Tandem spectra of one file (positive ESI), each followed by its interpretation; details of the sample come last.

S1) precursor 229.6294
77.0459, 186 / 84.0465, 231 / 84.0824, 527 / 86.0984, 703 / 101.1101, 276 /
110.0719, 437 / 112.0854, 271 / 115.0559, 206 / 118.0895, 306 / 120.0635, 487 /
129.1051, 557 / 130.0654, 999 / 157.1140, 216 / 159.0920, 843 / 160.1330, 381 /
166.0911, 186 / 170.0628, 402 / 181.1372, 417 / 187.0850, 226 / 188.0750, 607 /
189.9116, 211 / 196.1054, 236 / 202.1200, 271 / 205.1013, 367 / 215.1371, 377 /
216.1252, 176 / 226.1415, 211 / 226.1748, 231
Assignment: Not annotated. Observed at 3.7 min.

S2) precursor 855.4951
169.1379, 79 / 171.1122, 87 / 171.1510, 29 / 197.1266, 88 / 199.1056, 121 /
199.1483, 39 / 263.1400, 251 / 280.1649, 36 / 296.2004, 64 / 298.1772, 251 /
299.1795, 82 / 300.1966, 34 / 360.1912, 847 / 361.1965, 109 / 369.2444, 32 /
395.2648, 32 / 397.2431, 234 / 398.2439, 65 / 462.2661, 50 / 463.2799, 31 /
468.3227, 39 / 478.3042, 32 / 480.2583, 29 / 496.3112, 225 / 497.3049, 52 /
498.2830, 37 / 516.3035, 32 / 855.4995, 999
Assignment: [M+H]+ of C43H66N8O10; a weak lead is CC(C)C(NC(=O)C(NC(=O)C1CCCN1C(=O)C(N)C(C)O)C(C)C)C(=O)NC(C(=O)N1CCCC1C(=O)N1CCCC1C(=O)NC(Cc1ccccc1)C(=O)O)C(C)C or something close to it. Class: Polypeptides. Observed at 4.3 min.
Possible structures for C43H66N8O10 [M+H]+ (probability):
- CC(C)C(NC(=O)C(NC(=O)C1CCCN1C(=O)C(N)C(C)O)C(C)C)C(=O)NC(C(=O)N1CCCC1C(=O)N1CCCC1C(=O)NC(Cc1ccccc1)C(=O)O)C(C)C: 0.61
- something else: 0.39
Peaks:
- 199.1483: C15H19+
- 263.1400: C14H19N2O3+
- 468.3227: C28H42N3O3+
- 855.4995: C43H67N8O10+ precursor

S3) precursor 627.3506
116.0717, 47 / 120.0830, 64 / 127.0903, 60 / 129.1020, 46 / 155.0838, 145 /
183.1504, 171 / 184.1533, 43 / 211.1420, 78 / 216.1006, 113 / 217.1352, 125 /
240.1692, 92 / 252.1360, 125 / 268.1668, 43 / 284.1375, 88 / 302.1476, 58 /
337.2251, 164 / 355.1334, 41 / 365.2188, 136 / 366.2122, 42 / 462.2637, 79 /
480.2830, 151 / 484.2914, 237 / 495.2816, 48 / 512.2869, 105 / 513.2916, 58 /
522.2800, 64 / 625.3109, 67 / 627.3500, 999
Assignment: C32H47N6O7+; most likely C32H46N6O7 as [M+H]+. No structure assigned. Class: Polypeptides. Observed at 4.0 min.
Possible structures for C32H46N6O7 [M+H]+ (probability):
- CCC(C)C(NC(=O)C1CCCN1C(=O)CNC(=O)C1CCCN1C(=O)C(N)Cc1ccccc1)C(=O)N1CCCC1C(=O)O (in silico): 0.07
- CC(C)CC(NC(=O)C1CCCN1C(=O)CNC(=O)C1CCCN1C(=O)C(N)Cc1ccccc1)C(=O)N1CCCC1C(=O)O (in silico): 0.05
- something else: 0.88
Peaks:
- 116.0717: C5H10NO2+
- 129.1020: C6H13N2O+
- 183.1504: C10H19N2O+
- 211.1420: C6H19N4O4+
- 217.1352: C13H17N2O+
- 240.1692: C10H20N6O+•
- 252.1360: C12H18N3O3+
- 268.1668: C13H22N3O3+
- 302.1476: C11H20N5O5+
- 365.2188: C18H29N4O4+
- 480.2830: C23H38N5O6+
- 495.2816: C24H39N4O7+
- 512.2869: C27H38N5O5+
- 522.2800: C24H38N6O7+•
- 627.3500: C32H47N6O7+ precursor

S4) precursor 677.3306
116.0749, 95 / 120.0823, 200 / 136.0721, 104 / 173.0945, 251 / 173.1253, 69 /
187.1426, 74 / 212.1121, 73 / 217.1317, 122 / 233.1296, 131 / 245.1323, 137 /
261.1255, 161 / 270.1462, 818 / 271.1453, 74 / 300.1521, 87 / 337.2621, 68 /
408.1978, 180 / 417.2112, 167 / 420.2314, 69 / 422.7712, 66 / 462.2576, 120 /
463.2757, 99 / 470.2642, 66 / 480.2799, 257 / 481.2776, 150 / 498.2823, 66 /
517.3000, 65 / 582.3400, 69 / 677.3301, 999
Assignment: [M+H]+ of C35H44N6O8; probably NC(Cc1ccc(O)cc1)C(=O)N1CCCC1C(=O)NC(Cc1ccccc1)C(=O)N1CCCC1C(=O)NCC(=O)N1CCCC1C(=O)O or a near isomer. Observed at 3.8 min.
Possible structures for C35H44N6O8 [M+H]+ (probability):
- NC(Cc1ccc(O)cc1)C(=O)N1CCCC1C(=O)NC(Cc1ccccc1)C(=O)N1CCCC1C(=O)NCC(=O)N1CCCC1C(=O)O: 0.70
- something else: 0.30
Peaks:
- 136.0721: C3H10N3O3+
- 173.0945: C10H11N3+•
- 233.1296: C13H17N2O2+
- 245.1323: C19H17+
- 261.1255: C14H17N2O3+
- 270.1462: C12H20N3O4+
- 271.1453: C16H19N2O2+
- 337.2621: C18H33N4O2+
- 408.1978: C28H26NO2+
- 417.2112: C16H29N6O7+
- 480.2799: C30H34N5O+
- 677.3301: C35H45N6O8+ precursor

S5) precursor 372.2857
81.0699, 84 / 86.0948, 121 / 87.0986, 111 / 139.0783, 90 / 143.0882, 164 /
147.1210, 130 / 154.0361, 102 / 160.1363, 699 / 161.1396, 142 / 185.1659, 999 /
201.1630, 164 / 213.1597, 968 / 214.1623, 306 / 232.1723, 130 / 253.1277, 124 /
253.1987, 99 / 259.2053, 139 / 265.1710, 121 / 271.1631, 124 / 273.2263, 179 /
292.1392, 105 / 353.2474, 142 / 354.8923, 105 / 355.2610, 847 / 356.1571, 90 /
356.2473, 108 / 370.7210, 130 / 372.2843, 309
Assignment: C19H38N3O4+; most likely C19H37N3O4 as [M+H]+. No structure assigned. Observed at 4.6 min.

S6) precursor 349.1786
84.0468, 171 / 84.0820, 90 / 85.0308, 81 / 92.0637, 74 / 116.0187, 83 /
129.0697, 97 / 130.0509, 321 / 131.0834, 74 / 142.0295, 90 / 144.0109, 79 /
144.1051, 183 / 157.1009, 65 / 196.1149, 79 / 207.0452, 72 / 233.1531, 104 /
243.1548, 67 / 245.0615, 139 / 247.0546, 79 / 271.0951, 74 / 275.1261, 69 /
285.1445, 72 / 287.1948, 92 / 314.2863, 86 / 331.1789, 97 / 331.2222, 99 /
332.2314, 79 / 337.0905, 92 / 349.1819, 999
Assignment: Fragments with one fitting formula: 157.1009 C12H13+, 130.0509 C5H8NO3+, 129.0697 C10H9+, 84.0820 C5H10N+. Commonly read as 84.0820 (lysine or pipecolate immonium), though other structures fit. Observed at 4.7 min.

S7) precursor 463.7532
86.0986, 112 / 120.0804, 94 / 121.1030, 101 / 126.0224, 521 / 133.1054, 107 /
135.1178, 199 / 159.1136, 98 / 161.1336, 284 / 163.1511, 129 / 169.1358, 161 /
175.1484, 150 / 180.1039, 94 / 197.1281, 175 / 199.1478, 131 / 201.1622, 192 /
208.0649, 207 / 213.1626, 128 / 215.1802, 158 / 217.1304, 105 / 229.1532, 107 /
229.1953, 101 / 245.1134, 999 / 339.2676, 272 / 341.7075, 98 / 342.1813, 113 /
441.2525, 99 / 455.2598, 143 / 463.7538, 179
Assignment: Fragments with one fitting formula: 161.1336 C12H17+, 159.1136 C7H15N2O2+, 135.1178 C10H15+, 120.0804 C8H10N+. Observed at 4.1 min.

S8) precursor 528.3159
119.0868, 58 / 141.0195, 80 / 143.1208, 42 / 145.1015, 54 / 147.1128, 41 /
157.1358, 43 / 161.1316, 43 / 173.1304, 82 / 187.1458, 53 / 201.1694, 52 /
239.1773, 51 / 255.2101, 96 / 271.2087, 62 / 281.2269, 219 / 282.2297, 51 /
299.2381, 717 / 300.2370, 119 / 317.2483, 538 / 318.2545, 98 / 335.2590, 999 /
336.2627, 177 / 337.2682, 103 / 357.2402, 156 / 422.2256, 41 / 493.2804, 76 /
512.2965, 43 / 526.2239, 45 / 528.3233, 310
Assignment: Tentative composition C27H46NO9+. Observed at 4.9 min.
Peaks:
- 119.0868: C9H11+
- 141.0195: C6H5O4+
- 145.1015: C11H13+
- 281.2269: C21H29+
- 299.2381: C21H31O+
- 317.2483: C21H33O2+
- 335.2590: C21H35O3+
- 493.2804: C27H41O8+ (loss of H2O + NH3)
- 528.3233: C27H46NO9+ precursor

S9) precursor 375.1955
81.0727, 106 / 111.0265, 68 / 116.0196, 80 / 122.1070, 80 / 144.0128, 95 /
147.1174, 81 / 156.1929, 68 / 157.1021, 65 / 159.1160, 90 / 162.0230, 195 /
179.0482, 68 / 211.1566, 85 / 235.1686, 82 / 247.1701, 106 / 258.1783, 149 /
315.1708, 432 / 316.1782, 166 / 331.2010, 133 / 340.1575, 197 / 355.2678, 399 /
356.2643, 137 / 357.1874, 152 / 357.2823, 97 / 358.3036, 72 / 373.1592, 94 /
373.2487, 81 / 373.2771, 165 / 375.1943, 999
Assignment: Mass differences fit H2O to 357.1874. Fragments with one fitting formula: 157.1021 C12H13+, 147.1174 C11H15+. Observed at 5.1 min.

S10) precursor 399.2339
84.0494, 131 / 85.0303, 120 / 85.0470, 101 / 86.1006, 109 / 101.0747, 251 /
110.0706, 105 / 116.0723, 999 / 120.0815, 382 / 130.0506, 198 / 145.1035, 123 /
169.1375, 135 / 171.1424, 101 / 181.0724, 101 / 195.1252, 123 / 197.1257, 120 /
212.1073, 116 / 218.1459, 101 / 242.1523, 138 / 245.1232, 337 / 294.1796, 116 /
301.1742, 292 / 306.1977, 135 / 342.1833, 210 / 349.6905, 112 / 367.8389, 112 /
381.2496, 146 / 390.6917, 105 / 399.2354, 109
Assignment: Fragments with one fitting formula: 130.0506 C5H8NO3+, 120.0815 C8H10N+. Commonly read as 120.0815 (phenylalanine immonium), though other structures fit. Observed at 4.2 min.

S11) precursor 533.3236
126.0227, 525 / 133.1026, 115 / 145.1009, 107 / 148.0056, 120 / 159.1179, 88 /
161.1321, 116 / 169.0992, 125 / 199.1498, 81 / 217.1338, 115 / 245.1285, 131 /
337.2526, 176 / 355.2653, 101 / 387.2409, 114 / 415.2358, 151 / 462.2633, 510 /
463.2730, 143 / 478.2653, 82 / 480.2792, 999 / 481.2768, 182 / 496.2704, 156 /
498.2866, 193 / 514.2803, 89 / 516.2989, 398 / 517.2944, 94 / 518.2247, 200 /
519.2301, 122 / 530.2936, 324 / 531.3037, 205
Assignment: [M+NH4]+ of C26H45NO7S; a weak lead is Taurocholic acid, CC(CCC(=O)NCCS(=O)(=O)O)C1CCC2C3C(O)CC4CC(O)CCC4(C)C3CC(O)C12C or something close to it. Class: Steroids and steroid derivatives. Observed at 3.7 min.
Peaks:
- 126.0227: C2H8NO3S+
- 133.1026: C10H13+
- 145.1009: C11H13+
- 159.1179: C12H15+
- 161.1321: C12H17+
- 199.1498: C15H19+
- 217.1338: C13H17N2O+
- 245.1285: C14H17N2O2+
- 355.2653: C24H35O2+
- 387.2409: C20H35O7+
- 463.2730: C23H43O7S+ (loss of C3H6N2)
- 480.2792: C26H42NO5S+ (loss of 2 H2O + NH3)
- 481.2768: C25H41N2O5S+ (loss of CH8O2)
- 516.2989: C26H46NO7S+ (loss of NH3)
- 517.2944: C25H45N2O7S+ (loss of CH4)

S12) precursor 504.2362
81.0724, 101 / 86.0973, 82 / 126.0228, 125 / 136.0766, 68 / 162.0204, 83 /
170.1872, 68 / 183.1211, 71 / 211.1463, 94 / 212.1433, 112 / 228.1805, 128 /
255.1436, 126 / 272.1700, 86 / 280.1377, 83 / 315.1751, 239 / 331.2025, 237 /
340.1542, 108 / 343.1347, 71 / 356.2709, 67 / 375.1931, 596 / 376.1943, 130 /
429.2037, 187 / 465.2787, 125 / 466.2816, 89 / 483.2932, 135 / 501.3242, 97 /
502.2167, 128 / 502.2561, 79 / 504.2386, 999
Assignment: Mass differences fit C2H5NO2 to 429.2037, C5H7NO3 to 375.1931. Fragments with one fitting formula: 136.0766 C8H10NO+, 86.0973 C5H12N+. Observed at 5.0 min.

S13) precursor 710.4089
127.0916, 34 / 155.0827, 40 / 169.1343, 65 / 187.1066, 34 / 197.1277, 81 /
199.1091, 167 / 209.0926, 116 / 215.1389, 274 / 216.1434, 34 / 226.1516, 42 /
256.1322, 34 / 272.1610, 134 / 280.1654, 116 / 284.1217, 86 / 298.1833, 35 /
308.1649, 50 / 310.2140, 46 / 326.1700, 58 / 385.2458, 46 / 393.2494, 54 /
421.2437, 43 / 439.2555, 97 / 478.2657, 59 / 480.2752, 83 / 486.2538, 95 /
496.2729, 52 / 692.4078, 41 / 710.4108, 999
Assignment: [M+H]+ of C33H55N7O10; a weak lead is CC(C)CC(NC(=O)C(NC(=O)C1CCCN1C(=O)C(N)CCC(=O)O)C(C)C)C(=O)NCC(=O)N1CCCC1C(=O)NC(C(=O)O)C(C)C or something close to it. Observed at 3.8 min.
Possible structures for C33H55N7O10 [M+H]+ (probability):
- CC(C)CC(NC(=O)C(NC(=O)C1CCCN1C(=O)C(N)CCC(=O)O)C(C)C)C(=O)NCC(=O)N1CCCC1C(=O)NC(C(=O)O)C(C)C: 0.36
- something else: 0.64
Peaks:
- 155.0827: C7H11N2O2+
- 169.1343: C9H17N2O+
- 197.1277: C8H15N5O+•
- 199.1091: C9H15N2O3+
- 209.0926: C10H13N2O3+
- 226.1516: C6H20N5O4+
- 256.1322: C12H14N7+
- 272.1610: C12H22N3O4+
- 284.1217: C7H18N5O7+
- 298.1833: C8H24N7O5+
- 308.1649: C20H22NO2+
- 310.2140: C16H28N3O3+
- 480.2752: C26H40O8+•
- 486.2538: C16H36N7O10+
- 496.2729: C18H38N7O9+
- 710.4108: C33H56N7O10+ precursor

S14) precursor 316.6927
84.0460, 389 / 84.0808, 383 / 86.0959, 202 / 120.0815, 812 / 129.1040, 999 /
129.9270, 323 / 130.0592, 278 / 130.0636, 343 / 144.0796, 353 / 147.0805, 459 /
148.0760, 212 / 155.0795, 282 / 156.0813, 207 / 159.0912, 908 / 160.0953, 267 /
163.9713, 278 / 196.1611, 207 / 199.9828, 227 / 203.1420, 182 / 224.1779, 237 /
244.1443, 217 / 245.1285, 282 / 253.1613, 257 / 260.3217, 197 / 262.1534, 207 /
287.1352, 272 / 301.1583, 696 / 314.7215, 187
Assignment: Fragments with one fitting formula: 86.0959 C5H12N+, 84.0808 C5H10N+. Commonly read as 86.0959 (leucine or isoleucine immonium), 84.0808 (lysine or pipecolate immonium), though other structures fit. Observed at 3.9 min.

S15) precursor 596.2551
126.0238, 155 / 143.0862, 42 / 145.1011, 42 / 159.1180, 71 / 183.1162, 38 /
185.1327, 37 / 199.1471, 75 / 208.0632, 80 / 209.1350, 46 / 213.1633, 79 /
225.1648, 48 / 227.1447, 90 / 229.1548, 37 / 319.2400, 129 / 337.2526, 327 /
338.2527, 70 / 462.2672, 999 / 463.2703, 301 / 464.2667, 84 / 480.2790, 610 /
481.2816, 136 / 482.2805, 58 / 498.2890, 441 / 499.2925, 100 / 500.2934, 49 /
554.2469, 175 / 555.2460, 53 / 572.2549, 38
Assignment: [M+H]+ of C26H45NO10S2; a weak lead is 3-Sulfocholyltaurine, CC(CCC(=O)NCCS(=O)(=O)O)C1CCC2C3C(O)CC4CC(OS(=O)(=O)O)CCC4(C)C3CC(O)C12C or something close to it. Class: Steroids and steroid derivatives. Observed at 3.7 min.
Possible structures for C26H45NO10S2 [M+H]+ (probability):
- 3-Sulfocholyltaurine, CC(CCC(=O)NCCS(=O)(=O)O)C1CCC2C3C(O)CC4CC(OS(=O)(=O)O)CCC4(C)C3CC(O)C12C: 0.32
- CC(CCC(=O)NCCS(=O)(=O)O)C1CCC2C3C(OS(=O)(=O)O)CC4CC(O)CCC4(C)C3CC(O)C12C: 0.07
- CC(CCC(=O)NCCS(=O)(=O)O)C1CCC2C3C(OS(=O)(=O)O)C(O)C4CC(O)CCC4(C)C3CCC12C: 0.03
- something else: 0.58
Peaks:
- 143.0862: C11H11+
- 145.1011: C11H13+
- 159.1180: C12H15+
- 225.1648: C17H21+
- 227.1447: C16H19O+
- 337.2526: C24H33O+
- 338.2527: C20H36NOS+
- 464.2667: C25H38NO7+
- 498.2890: C26H44NO6S+ (loss of H2O4S)
- 554.2469: C24H44NO9S2+ (loss of C2H2O)

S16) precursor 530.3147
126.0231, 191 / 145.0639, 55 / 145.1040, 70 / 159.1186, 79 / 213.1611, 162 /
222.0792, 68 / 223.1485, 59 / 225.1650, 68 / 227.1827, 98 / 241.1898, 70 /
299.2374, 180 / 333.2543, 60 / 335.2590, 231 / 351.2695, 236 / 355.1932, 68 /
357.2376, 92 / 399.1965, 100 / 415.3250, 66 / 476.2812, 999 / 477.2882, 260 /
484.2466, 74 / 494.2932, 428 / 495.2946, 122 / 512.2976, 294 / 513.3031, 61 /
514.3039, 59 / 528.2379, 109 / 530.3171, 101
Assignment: Tentative composition C27H48NO7S+. Class: Steroids and steroid derivatives. Observed at 5.0 min.
Possible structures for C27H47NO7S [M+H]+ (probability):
- CCC12C(O)CC3C(C(O)CC4CC(O)CCC43C)C1CCC2C(C)CCC(=O)NCCS(=O)(=O)O: 0.04
- CC(CCC(=O)NCC(C)S(=O)(=O)O)C1CCC2C3C(O)CC4CC(O)CCC4(C)C3CC(O)C12C: 0.04
- CC(CCC(=O)N(C)CCS(=O)(=O)O)C1CCC2C3C(O)CC4CC(O)CCC4(C)C3CC(O)C12C: 0.03
- CC(CS(=O)(=O)O)NC(=O)CCC(C)C1CCC2C3C(O)CC4CC(O)CCC4(C)C3CC(O)C12C: 0.03
- something else: 0.86
Peaks:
- 126.0231: C2H8NO3S+
- 222.0792: C8H16NO4S+
- 223.1485: C17H19+
- 225.1650: C17H21+
- 227.1827: C14H27S+
- 299.2374: C21H31O+
- 335.2590: C21H35O3+
- 351.2695: C25H35O+
- 355.1932: C19H31O4S+
- 415.3250: C24H47O3S+
- 477.2882: C24H45O7S+ (loss of C3H3N)
- 494.2932: C27H44NO5S+ (loss of 2 H2O)
- 530.3171: C27H48NO7S+ precursor

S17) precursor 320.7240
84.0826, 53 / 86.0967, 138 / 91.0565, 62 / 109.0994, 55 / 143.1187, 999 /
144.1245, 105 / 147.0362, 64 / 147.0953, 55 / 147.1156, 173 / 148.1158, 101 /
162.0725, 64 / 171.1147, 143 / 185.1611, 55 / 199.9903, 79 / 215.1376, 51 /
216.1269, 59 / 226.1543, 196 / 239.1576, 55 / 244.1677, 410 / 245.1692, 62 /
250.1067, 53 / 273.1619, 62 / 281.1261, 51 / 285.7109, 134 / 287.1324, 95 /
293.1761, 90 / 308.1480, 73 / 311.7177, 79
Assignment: Fragments with one fitting formula: 86.0967 C5H12N+. Observed at 3.8 min.

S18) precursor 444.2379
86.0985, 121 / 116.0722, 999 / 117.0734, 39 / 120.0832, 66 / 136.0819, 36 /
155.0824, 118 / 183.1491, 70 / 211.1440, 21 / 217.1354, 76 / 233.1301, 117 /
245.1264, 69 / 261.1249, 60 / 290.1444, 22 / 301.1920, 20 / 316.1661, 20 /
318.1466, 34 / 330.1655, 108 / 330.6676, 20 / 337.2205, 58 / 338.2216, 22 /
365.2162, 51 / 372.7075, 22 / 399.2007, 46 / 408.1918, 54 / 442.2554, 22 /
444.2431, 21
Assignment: Tentative composition C25H34NO6+. This scan alone may not settle the call. Much of the strong signal is not assigned to this ion. Observed at 4.3 min.

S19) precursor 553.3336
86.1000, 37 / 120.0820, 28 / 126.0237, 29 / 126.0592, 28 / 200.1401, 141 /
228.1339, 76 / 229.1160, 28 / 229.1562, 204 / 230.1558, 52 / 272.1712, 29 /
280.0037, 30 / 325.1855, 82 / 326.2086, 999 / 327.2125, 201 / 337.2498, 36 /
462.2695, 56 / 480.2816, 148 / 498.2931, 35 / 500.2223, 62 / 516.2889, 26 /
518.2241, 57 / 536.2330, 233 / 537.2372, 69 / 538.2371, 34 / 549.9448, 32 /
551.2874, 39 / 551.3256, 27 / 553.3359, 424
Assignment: Tentative composition C26H45N6O7+. The call may need more than this one scan. Observed at 3.9 min.
Possible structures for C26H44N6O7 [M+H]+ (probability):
- CC(C)CC(N)C(=O)N1CCCC1C(=O)NC(C(=O)N1CCCC1C(=O)NC(CCC(N)=O)C(=O)O)C(C)C: 0.19
- CCC(C)C(N)C(=O)N1CCCC1C(=O)NC(C(=O)N1CCCC1C(=O)NC(CCC(N)=O)C(=O)O)C(C)C (in silico): 0.03
- something else: 0.78
Peaks:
- 200.1401: C9H18N3O2+
- 229.1562: C11H21N2O3+
- 230.1558: C15H20NO+
- 326.2086: C16H28N3O4+
- 480.2816: C23H38N5O6+ (loss of C3H7NO)
- 553.3359: C26H45N6O7+ precursor

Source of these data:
Species: Mus musculus
MS platform: maXis
Preparation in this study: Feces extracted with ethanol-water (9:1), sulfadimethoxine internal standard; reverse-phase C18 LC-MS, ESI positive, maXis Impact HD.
This injection: method: reverse phase C18, ESI positive, maXis Impact HD; extract: ethanol-water (9:1); treatment: high-fat diet; antibiotics: none; time: 11 months; health: SI, NASH, obese, CD8KO; material: feces; genotype: Cd8a knockout; strain: C57Bl/6
Title: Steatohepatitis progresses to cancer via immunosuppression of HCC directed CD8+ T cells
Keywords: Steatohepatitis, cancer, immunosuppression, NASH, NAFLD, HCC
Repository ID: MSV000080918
